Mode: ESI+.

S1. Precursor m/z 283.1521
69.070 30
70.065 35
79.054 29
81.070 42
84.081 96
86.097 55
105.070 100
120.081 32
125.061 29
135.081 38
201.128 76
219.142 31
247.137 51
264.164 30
Small ions: 120.081 C8H10N+, 105.070 C8H9+, 86.097 C5H12N+, 84.081 C5H10N+, 81.070 C6H9+, 79.054 C6H7+, 70.065 C4H8N+, 69.070 C5H9+. Elutes at 147 s.

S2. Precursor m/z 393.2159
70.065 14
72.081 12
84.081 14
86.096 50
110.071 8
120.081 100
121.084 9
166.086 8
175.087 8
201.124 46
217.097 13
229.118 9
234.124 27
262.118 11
Tentatively Asn-Phe-Leu, CC(C)CC(NC(=O)C(Cc1ccccc1)NC(=O)C(N)CC(N)=O)C(=O)O or a related isomer (C19H28N4O5, [M+H]+). Elutes at 152 s.
Peaks: 262.118: C13H16N3O3+; 234.124: C12H16N3O2+; 229.118: C10H17N2O4+; 217.097: C12H13N2O2+; 201.124: C9H17N2O3+; 175.087: C10H11N2O+; 166.086: C9H12NO2+; 120.081: C8H10N+; 110.071: C5H8N3+; 86.096: C5H12N+; 84.081: C5H10N+; 72.081: C4H10N+; 70.065: C4H8N+
Candidates for C19H28N4O5 [M+H]+, with the chance of each: 31% Asn-Phe-Leu, CC(C)CC(NC(=O)C(Cc1ccccc1)NC(=O)C(N)CC(N)=O)C(=O)O; 9% Asn-Phe-Ile, CCC(C)C(NC(=O)C(Cc1ccccc1)NC(=O)C(N)CC(N)=O)C(=O)O; 60% something else

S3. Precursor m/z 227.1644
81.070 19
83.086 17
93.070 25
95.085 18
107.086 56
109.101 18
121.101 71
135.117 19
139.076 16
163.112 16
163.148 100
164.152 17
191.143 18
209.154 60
Precursor loses H2O to 209.154, 2 H2O to 191.143, CH2O2 + H2O to 163.148. Small ions: 163.148 C12H19+, 135.117 C10H15+, 109.101 C8H13+, 107.086 C8H11+, 95.085 C7H11+, 93.070 C7H9+, 83.086 C6H11+, 81.070 C6H9+. Elutes at 150 s.

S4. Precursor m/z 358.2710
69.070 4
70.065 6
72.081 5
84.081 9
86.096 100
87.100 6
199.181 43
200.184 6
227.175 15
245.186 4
Likely formula C18H35N3O4 ([M+H]+, ion C18H36N3O4+). Elutes at 155 s.
Peaks: 245.186: C12H25N2O3+; 227.175: C12H23N2O2+; 199.181: C11H23N2O+; 86.096: C5H12N+; 84.081: C5H10N+; 72.081: C4H10N+; 70.065: C4H8N+
Candidates for C18H35N3O4 [M+H]+, with the chance of each: 15% Leu-leu-leu, CC(C)CC(N)C(=O)NC(CC(C)C)C(=O)NC(CC(C)C)C(=O)O; 4% Ile-Ile-Ile, CCC(C)C(N)C(=O)NC(C(=O)NC(C(=O)O)C(C)CC)C(C)CC; 81% something else

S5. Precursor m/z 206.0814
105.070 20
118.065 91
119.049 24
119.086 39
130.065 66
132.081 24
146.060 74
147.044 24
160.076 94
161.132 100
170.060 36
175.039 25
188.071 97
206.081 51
Likely Indolelactic acid, O=C(O)C(O)Cc1c[nH]c2ccccc12 (C11H11NO3, [M+H]+). Class: Indoles and derivatives. Elutes at 151 s.
Peaks: 206.081: C11H12NO3+ precursor; 188.071: C11H10NO2+; 175.039: C10H7O3+; 170.060: C11H8NO+; 160.076: C10H10NO+; 147.044: C9H7O2+; 146.060: C9H8NO+; 132.081: C9H10N+; 130.065: C9H8N+ indolylmethyl (quinolinium); 119.086: C9H11+; 119.049: C8H7O+; 118.065: C8H8N+; 105.070: C8H9+
Candidates for C11H11NO3 [M+H]+, with the chance of each: 86% Indolelactic acid, O=C(O)C(O)Cc1c[nH]c2ccccc12; 14% something else

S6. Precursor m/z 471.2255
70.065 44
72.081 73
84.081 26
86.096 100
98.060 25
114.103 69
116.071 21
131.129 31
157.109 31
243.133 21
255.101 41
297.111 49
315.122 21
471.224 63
Ion formula probably C24H31N4O6+. Elutes at 156 s.
Peaks: 471.224: C24H31N4O6+ precursor; 315.122: C18H19O5+; 297.111: C18H17O4+; 255.101: C16H15O3+; 243.133: C11H19N2O4+; 157.109: C6H13N4O+; 131.129: C5H15N4+; 116.071: C5H10NO2+; 114.103: C5H12N3+; 98.060: C5H8NO+; 86.096: C5H12N+; 84.081: C5H10N+; 72.081: C4H10N+; 70.065: C4H8N+

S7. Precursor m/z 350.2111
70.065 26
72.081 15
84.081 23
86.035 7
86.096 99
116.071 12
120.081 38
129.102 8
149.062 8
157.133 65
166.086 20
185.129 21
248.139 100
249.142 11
Small ions: 120.081 C8H10N+, 116.071 C5H10NO2+, 86.096 C5H12N+, 84.081 C5H10N+, 72.081 C4H10N+, 70.065 C4H8N+. Elutes at 149 s.

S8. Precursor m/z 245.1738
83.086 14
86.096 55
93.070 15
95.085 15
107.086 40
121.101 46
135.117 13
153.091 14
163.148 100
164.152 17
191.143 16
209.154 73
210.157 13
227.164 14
Precursor loses H2O to 227.164, 2 H2O to 209.154, 3 H2O to 191.143. Small ions: 95.085 C7H11+, 86.096 C5H12N+, 83.086 C6H11+. Elutes at 148 s.

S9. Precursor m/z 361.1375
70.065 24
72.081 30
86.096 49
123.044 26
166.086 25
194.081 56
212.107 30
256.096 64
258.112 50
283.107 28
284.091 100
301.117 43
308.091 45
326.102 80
Candidate ion formulas, none certain: C18H21N2O6+ 0.09. Precursor loses H2O + NH3 to 326.102, C2H4O2 to 301.117. Small ions: 86.096 C5H12N+, 72.081 C4H10N+, 70.065 C4H8N+. Elutes at 151 s.

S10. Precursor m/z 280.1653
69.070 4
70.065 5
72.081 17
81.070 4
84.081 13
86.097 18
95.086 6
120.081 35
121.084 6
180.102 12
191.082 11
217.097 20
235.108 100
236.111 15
Ion formula probably C14H22N3O3+. Elutes at 150 s.
Peaks: 235.108: C12H15N2O3+; 217.097: C12H13N2O2+; 191.082: C10H11N2O2+; 180.102: C10H14NO2+; 120.081: C8H10N+; 95.086: C7H11+; 86.097: C5H12N+; 84.081: C5H10N+; 81.070: C6H9+; 72.081: C4H10N+; 70.065: C4H8N+; 69.070: C5H9+

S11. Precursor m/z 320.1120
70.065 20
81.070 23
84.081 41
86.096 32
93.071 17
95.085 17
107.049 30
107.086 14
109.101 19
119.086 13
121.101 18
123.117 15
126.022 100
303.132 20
Small ions: 123.117 C9H15+, 119.086 C9H11+, 109.101 C8H13+, 107.086 C8H11+, 95.085 C7H11+, 93.071 C7H9+, 86.096 C5H12N+, 84.081 C5H10N+, 81.070 C6H9+, 70.065 C4H8N+. Elutes at 157 s.

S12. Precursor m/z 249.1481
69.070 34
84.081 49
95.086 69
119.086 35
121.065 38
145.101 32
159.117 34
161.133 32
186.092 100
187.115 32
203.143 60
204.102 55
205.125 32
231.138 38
Precursor loses H2O to 231.138, CH2O2 to 203.143. Small ions: 161.133 C12H17+, 159.117 C12H15+, 145.101 C11H13+, 119.086 C9H11+, 95.086 C7H11+, 84.081 C5H10N+, 69.070 C5H9+. Elutes at 153 s.

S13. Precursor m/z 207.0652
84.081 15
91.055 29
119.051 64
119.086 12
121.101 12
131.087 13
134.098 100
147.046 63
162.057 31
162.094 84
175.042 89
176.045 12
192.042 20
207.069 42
Small ions: 119.086 C9H11+, 91.055 C7H7+. Elutes at 155 s.

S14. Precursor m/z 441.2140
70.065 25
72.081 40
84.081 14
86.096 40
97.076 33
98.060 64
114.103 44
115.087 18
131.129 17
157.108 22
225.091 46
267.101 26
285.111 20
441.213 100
Likely formula C23H28N4O5 ([M+H]+, ion C23H29N4O5+). Elutes at 157 s.
Peaks: 441.213: C23H29N4O5+ precursor; 285.111: C17H17O4+; 267.101: C17H15O3+; 225.091: C15H13O2+; 157.108: C6H13N4O+; 131.129: C5H15N4+; 115.087: C5H11N2O+; 114.103: C5H12N3+; 98.060: C5H8NO+; 97.076: C5H9N2+; 86.096: C5H12N+; 84.081: C5H10N+; 72.081: C4H10N+; 70.065: C4H8N+
Candidates for C23H28N4O5 [M+H]+, with the chance of each: 13% N=C(N)NCCCCNC(=O)C1c2cc(CCC(=O)O)ccc2OC1c1ccc(O)cc1 (in silico); 3% N=C(N)NCCCCNC(=O)C1C(c2ccc(O)cc2)C(C(=O)O)C1c1ccc(O)cc1 (in silico); 84% something else

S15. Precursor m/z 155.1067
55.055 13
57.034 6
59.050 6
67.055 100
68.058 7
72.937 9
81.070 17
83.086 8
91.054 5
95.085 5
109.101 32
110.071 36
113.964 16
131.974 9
Ion formula C9H15O2+; adduct and structure open. This scan alone may not settle the call. Elutes at 154 s.
Peaks: 109.101: C8H13+; 95.085: C7H11+; 91.054: C7H7+; 83.086: C6H11+; 81.070: C6H9+; 67.055: C5H7+; 59.050: C3H7O+; 57.034: C3H5O+; 55.055: C4H7+

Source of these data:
Source: Mus musculus
Instrument: Q-Exactive
Preparation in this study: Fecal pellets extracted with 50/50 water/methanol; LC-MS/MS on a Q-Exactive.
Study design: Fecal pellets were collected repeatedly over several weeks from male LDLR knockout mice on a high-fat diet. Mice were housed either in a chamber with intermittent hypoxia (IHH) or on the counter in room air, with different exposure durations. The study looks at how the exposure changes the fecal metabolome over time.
Latitude and longitude as deposited: 32.84 N, 117.26 W
Time: collection 1
Medium: high-fat diet
Extract: 50/50 water/methanol
Treatment: intermittent hypoxia (IHH)
Setting: In chamber
Material: feces
Cage: 10
Genotype: LDLR knockout
Dose: 4 weeks
Title: Mouse Fecal Metabolites
